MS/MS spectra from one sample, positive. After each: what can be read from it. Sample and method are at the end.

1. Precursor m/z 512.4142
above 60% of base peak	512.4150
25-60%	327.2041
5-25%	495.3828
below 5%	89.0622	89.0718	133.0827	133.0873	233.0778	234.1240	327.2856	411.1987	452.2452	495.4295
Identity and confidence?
Tentative composition C26H58NO8+. This spectrum alone may not be enough to confirm it. (p = 0.67). Eluted at 3.0 min.
Fragment ions: 133.0873 C6H13O3+; 327.2041 C14H31O8+; 512.4150 C26H58NO8+ precursor
Possible structures for C26H54O8 [M+NH4]+ (probability): Dodecylheptaglycol, CCCCCCCCCCCCOCCOCCOCCOCCOCCOCCOCCO: 39%; something else: 61%

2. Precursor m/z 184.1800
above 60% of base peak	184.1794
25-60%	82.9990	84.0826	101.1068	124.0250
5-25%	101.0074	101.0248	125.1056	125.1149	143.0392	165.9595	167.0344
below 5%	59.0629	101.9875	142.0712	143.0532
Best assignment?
Tentative composition C10H22N3+. This ion alone may not settle the call. Eluted at 3.1 min.

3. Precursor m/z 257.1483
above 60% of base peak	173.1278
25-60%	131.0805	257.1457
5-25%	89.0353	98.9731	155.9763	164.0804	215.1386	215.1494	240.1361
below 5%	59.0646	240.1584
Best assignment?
Tentative composition C15H22NaO2+. This ion alone may not settle the call. Eluted at 3.1 min.

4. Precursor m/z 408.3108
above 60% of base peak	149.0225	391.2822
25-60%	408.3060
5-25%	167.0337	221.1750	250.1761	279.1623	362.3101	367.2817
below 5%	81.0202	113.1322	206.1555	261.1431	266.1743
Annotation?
Likely formula C24H38O4 ([M+NH4]+, ion C24H42NO4+). Likely class: Benzene and substituted derivatives. (p = 0.87). Eluted at 3.3 min.
Fragment ions: 113.1322 C8H17+; 149.0225 C8H5O3+; 167.0337 C8H7O4+; 221.1750 C11H25O4+; 266.1743 C15H24NO3+; 367.2817 C22H39O4+; 391.2822 C24H39O4+; 408.3060 C24H42NO4+ precursor
Possible structures for C24H38O4 [M+NH4]+ (probability): Bis(2-ethylhexyl) terephthalate, CCCCC(CC)COC(=O)c1ccc(C(=O)OCC(CC)CCCC)cc1: 30%; bis(2-ethylhexyl) benzene-1,3-dicarboxylate, CCCCC(CC)COC(=O)c1cccc(C(=O)OCC(CC)CCCC)c1: 9%; dioctyl benzene-1,4-dicarboxylate, CCCCCCCCOC(=O)c1ccc(C(=O)OCCCCCCCC)cc1: 6%; bis(6-methylheptyl) benzene-1,3-dicarboxylate, CC(C)CCCCCOC(=O)c1cccc(C(=O)OCCCCCC(C)C)c1: 4%; dioctyl benzene-1,3-dicarboxylate, CCCCCCCCOC(=O)c1cccc(C(=O)OCCCCCCCC)c1: 4%; something else: 47%

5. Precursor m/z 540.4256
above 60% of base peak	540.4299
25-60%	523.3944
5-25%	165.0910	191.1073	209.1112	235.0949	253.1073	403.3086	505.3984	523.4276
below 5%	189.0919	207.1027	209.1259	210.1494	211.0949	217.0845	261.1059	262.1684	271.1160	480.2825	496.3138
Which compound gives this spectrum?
Tentative composition C31H58NO6+. (p = 0.69). Eluted at 3.6 min.
Fragment ions: 165.0910 C10H13O2+; 191.1073 C12H15O2+; 207.1027 C12H15O3+; 211.0949 C11H15O4+; 235.0949 C13H15O4+; 253.1073 C13H17O5+; 271.1160 C13H19O6+; 403.3086 C22H43O6+; 523.3944 C31H55O6+; 540.4299 C31H58NO6+ precursor

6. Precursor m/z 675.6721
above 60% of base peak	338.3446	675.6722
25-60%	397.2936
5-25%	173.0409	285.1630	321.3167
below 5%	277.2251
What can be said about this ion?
A weak lead: FA 22:1 amide, C22H43NO, [2M+H]+. This ion alone may not settle the call. (p = 0.56). Eluted at 4.5 min.
Fragment ions: 277.2251 C17H29N2O+; 321.3167 C22H41O+; 338.3446 C22H44NO+; 675.6722 C44H87N2O2+ precursor

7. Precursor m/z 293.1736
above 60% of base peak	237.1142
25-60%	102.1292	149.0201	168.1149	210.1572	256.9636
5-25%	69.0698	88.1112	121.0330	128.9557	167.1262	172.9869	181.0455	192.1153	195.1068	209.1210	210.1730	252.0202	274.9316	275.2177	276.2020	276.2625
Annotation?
Tentative composition C17H25O4+. May be an in-source fragment. Eluted at 4.6 min.

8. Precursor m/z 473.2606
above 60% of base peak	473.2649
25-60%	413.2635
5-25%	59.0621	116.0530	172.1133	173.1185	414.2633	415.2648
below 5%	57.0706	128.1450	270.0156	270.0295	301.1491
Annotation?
Fragments with one fitting formula: 57.0706 C4H9+. Formula candidates: C30H37N2OS+ (score 0.32, explains 68%). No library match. Eluted at 4.6 min.

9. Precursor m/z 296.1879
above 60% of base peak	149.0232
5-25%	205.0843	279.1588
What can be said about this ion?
Likely Dibutyl phthalate, CCCCOC(=O)c1ccccc1C(=O)OCCCC or a close isomer (C16H22O4, [M+NH4]+). (p = 0.90). Eluted at 5.0 min.
Fragment ions: 149.0232 C8H5O3+; 279.1588 C16H23O4+
Possible structures for C16H22O4 [M+NH4]+ (probability): Dibutyl phthalate, CCCCOC(=O)c1ccccc1C(=O)OCCCC: 45%; Diisobutyl phthalate, CC(C)COC(=O)c1ccccc1C(=O)OCC(C)C: 3%; something else: 52%

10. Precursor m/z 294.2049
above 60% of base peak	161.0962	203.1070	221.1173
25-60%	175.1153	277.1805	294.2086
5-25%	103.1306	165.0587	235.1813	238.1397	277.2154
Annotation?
Neutral losses: NH3 to 277.1805. Formula candidates: C17H28NO3+ (score 0.68, explains 47%). Assuming C17H28NO3+: fragment formulas: 277.1805 C17H25O3+, 221.1173 C13H17O3+, 161.0962 C11H13O+. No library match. Eluted at 5.7 min.

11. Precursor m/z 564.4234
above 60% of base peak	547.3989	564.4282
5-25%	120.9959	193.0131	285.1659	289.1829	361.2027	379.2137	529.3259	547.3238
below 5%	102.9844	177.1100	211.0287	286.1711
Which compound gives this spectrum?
[M+NH4]+ of C30H58O6S; a weak lead is Propanoic acid, 3,3'-sulfonylbis-, didodecyl ester, CCCCCCCCCCCCOC(=O)CCS(=O)(=O)CCC(=O)OCCCCCCCCCCCC or something close to it. (p = 0.59). Eluted at 5.9 min.
Fragment ions: 102.9844 C3H3O2S+; 120.9959 C3H5O3S+; 211.0287 C6H11O6S+; 289.1829 C15H29O3S+; 379.2137 C18H35O6S+; 547.3989 C30H59O6S+; 564.4282 C30H62NO6S+ precursor
Possible structures for C30H58O6S [M+NH4]+ (probability): Propanoic acid, 3,3'-sulfonylbis-, didodecyl ester, CCCCCCCCCCCCOC(=O)CCS(=O)(=O)CCC(=O)OCCCCCCCCCCCC: 59%; something else: 41%

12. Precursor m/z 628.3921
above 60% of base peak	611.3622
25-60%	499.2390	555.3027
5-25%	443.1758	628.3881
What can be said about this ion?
Neutral losses: NH3 to 611.3622. Formula candidates: C29H58NO13+ (score 0.20, explains 95%); C47H50N+ (score 0.10, explains 95%). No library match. Eluted at 6.0 min.

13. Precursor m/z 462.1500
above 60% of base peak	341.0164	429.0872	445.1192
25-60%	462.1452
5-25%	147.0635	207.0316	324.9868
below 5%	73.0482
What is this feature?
Reads as siloxane background ion. (p = 0.95). Eluted at 6.0 min.

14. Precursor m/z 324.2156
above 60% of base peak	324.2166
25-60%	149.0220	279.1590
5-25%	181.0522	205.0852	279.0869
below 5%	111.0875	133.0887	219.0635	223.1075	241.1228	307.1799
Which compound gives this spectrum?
Neutral losses: C2H7N to 279.1590. Formula candidates: C18H30NO4+ (score 0.55, explains 46%). Assuming C18H30NO4+: main product ions: 279.1590 C16H23O4+, 149.0220 C8H5O3+. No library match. Eluted at 6.3 min.

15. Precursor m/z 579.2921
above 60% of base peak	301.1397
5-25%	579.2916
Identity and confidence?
Tentative composition C32H44NaO8+. A better scan would help confirm this. (p = 0.80). Eluted at 6.7 min.
Fragment ions: 301.1397 C16H22NaO4+; 579.2916 C32H44NaO8+ precursor

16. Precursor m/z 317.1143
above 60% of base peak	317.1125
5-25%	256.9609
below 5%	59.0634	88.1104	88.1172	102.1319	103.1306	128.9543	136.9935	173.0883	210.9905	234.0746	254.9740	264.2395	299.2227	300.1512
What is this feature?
Tentative composition C16H22KO4+. This ion alone may not settle the call. Eluted at 7.0 min.

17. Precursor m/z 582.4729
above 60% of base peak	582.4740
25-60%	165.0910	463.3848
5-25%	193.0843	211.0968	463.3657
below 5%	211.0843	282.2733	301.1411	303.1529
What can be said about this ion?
Formula candidates: C34H64NO6+ (score 0.53, explains 90%). Assuming C34H64NO6+: peaks explained: 211.0968 C11H15O4+, 193.0843 C11H13O3+, 165.0910 C10H13O2+. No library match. Eluted at 7.1 min.

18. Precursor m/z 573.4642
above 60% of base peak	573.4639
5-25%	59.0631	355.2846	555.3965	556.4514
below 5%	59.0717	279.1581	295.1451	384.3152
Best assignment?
Tentative composition C35H66KO3+. This ion alone may not settle the call. Eluted at 7.3 min.

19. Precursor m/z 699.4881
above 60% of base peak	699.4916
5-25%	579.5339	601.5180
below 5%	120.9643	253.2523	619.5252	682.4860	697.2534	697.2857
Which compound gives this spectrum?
Likely formula C37H73O8P ([M+Na]+, ion C37H73NaO8P+). Likely class: Glycerophospholipids. (p = 0.79). Eluted at 7.4 min.
Fragment ions: 579.5339 C35H72NaO4+; 601.5180 C37H70NaO4+; 699.4916 C37H73NaO8P+ precursor

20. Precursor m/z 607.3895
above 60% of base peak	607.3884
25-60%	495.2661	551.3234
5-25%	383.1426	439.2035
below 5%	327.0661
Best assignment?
Likely formula C38H55O4P ([M+H]+, ion C38H56O4P+). Likely class: Organic phosphoric acids and derivatives. (p = 0.87). Eluted at 7.6 min.
Fragment ions: 383.1426 C22H24O4P+; 439.2035 C26H32O4P+; 495.2661 C30H40O4P+; 551.3234 C34H48O4P+; 607.3884 C38H56O4P+ precursor
Possible structures for C38H55O4P [M+H]+ (probability): CC(C)(C)c1ccc(OP(=O)(Oc2ccc(C(C)(C)C)cc2C(C)(C)C)Oc2ccc(C(C)(C)C)cc2C(C)(C)C)cc1 (in silico): 16%; (2-tert-butylphenyl) bis(2,4-ditert-butylphenyl) phosphate, CC(C)(C)c1ccc(OP(=O)(Oc2ccccc2C(C)(C)C)Oc2ccc(C(C)(C)C)cc2C(C)(C)C)c(C(C)(C)C)c1: 4%; something else: 80%

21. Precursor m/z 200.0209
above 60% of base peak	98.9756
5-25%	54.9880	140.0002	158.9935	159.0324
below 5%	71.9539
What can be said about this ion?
Reads as calcium adduct ion (CaC6H10NO4+). (p = 0.80). Eluted at 7.9 min.

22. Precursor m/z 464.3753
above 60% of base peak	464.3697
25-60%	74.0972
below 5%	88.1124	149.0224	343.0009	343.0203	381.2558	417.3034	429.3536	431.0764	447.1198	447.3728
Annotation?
Tentative composition C28H50NO4+. Likely class: Steroids and steroid derivatives. (p = 0.76). Eluted at 8.0 min.
Fragment ions: 74.0972 C4H12N+; 88.1124 C5H14N+; 149.0224 C8H5O3+; 464.3697 C28H50NO4+ precursor

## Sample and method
Sample: run type: standard; material: lipid standard mixture; method: positive mode QTOF lipidomics
Data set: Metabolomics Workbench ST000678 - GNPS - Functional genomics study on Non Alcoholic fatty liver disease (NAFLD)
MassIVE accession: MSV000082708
